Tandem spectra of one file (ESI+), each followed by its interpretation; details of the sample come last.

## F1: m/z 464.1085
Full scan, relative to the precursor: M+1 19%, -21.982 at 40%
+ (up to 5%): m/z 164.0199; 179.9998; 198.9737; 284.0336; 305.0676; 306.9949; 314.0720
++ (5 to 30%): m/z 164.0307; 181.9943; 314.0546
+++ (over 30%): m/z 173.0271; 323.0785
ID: Unknown. Retention time: 5.8 min.

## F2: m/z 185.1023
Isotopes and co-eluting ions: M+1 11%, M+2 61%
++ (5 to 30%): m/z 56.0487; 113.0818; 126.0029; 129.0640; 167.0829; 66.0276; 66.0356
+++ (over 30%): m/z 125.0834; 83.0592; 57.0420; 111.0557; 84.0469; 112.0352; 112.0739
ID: By mass alone: 111.0557 C5H7N2O+, 56.0487 C3H6N+. Retention time: 5.9 min.

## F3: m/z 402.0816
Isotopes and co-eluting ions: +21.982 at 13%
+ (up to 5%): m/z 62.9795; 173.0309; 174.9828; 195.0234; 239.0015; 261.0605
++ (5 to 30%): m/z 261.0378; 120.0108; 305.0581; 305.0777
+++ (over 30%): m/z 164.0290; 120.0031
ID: No confident match or formula. Retention time: 5.9 min.

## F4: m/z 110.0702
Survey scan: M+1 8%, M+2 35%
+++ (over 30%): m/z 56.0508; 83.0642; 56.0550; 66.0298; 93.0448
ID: Ion C5H8N3+, likely [M+H]+ of C5H7N3; structure open. A better scan would help confirm this. Estimated probability 0.79. Retention time: 5.9 min.
Possible structures for C5H7N3 [M+H]+ (probability): 3,4-diaminopyridine, N=c1cc[nH]cc1N, p=28%; 5-imino-2H-pyridin-3-amine, N=C1C=NCC(N)=C1, p=3%; not listed, p=69%
Peak assignments: 93.0448: C5H5N2+ (loss of NH3); 56.0508: C3H6N+ (loss of C2H2N2)

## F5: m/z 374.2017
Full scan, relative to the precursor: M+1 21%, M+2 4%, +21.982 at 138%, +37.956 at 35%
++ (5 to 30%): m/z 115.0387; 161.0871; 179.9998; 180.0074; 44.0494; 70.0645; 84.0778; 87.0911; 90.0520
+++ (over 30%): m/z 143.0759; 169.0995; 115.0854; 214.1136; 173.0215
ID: Best ion formula, uncertain: C15H28N5O6+. A better scan would help confirm this. Estimated probability 0.86. Retention time: 5.9 min.
Peak assignments: 115.0854: C5H11N2O+; 115.0387: C5H7O3+; 87.0911: C4H11N2+; 70.0645: C4H8N+; 44.0494: C2H6N+

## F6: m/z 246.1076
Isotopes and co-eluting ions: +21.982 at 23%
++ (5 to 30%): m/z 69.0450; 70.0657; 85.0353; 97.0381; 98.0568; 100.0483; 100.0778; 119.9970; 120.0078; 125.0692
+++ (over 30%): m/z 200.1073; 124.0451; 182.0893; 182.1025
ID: By mass alone: 70.0657 C4H8N+, 69.0450 C3H5N2+. Retention time: 5.9 min.

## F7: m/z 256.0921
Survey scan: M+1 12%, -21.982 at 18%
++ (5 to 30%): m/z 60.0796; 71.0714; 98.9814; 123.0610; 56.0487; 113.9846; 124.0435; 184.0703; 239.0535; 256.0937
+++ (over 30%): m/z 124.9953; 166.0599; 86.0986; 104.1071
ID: Best ion formula, uncertain: C8H19NO6P+. A better scan would help confirm this. Retention time: 5.9 min.

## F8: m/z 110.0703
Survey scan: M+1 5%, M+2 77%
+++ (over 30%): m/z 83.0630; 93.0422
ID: Composition C5H8N3+; not identified further. A better scan would help confirm this. Much of the strong signal is not assigned to this ion. Retention time: 5.8 min.

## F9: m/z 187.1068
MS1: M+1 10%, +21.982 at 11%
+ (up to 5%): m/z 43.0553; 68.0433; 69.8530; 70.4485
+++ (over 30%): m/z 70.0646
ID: Ion C8H15N2O3+, likely [M+H]+ of C8H14N2O3; structure open. Estimated probability 0.75. Retention time: 5.9 min.
Possible structures for C8H14N2O3 [M+H]+ (probability): Alanyl-proline, CC(N)C(=O)N1CCCC1C(=O)O, p=10%; Methyl prolylglycinate, COC(=O)CNC(=O)C1CCCN1, p=5%; not listed, p=85%
Peak assignments: 70.0646: C4H8N+ (loss of C4H7NO3)

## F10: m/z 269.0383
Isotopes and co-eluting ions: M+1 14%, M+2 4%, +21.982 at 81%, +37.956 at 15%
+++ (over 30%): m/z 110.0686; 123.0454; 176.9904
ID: Composition C6H15NaO8P+; not identified further. This ion alone may not settle the call. Estimated probability 0.95. Retention time: 5.9 min.
Peak assignments: 176.9904: C3H7NaO5P+ (loss of C3H8O3)

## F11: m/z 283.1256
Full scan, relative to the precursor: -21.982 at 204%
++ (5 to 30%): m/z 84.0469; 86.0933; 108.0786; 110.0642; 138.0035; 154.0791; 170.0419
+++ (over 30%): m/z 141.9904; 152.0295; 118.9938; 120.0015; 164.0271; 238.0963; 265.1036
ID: Composition C11H20N2NaO5+; not identified further. This ion alone may not settle the call. Much of the strong signal is not assigned to this ion. Retention time: 5.9 min.

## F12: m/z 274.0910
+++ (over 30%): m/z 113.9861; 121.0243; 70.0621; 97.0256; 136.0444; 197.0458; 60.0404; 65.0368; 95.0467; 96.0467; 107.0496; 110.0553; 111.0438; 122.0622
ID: Best ion formula, uncertain: C11H16NO7+. Much of the strong signal is not assigned to this ion. Retention time: 5.9 min.

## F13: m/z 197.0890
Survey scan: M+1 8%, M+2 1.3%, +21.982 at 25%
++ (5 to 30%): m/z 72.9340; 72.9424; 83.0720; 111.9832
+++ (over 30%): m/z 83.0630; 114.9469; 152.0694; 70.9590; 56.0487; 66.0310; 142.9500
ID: Best ion formula, uncertain: C7H14N2NaO3+. This ion alone may not settle the call. Much of the strong signal is not assigned to this ion. Retention time: 5.8 min.

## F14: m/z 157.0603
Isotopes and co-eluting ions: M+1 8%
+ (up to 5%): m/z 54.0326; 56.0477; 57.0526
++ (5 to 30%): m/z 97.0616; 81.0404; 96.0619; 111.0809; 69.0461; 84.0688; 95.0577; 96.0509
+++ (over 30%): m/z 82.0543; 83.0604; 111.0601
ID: Best ion formula, uncertain: C6H9N2O3+. The call may need more than this one scan. Much of the strong signal is not assigned to this ion. Retention time: 5.8 min.

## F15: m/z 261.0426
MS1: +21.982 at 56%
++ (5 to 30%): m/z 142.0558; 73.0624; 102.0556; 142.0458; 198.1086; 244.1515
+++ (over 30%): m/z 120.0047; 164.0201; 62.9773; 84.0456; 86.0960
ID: Not annotated. Retention time: 5.9 min.

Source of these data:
Organism: Homo sapiens
Acquired on: ABI Sciex 6600 TripleTOF
Study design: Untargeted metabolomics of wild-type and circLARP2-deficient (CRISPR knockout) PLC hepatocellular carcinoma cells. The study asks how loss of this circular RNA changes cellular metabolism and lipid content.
Genotype: circLARP2 knockout
Strain: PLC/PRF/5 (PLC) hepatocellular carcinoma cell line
Material: Cultured cells
Sample: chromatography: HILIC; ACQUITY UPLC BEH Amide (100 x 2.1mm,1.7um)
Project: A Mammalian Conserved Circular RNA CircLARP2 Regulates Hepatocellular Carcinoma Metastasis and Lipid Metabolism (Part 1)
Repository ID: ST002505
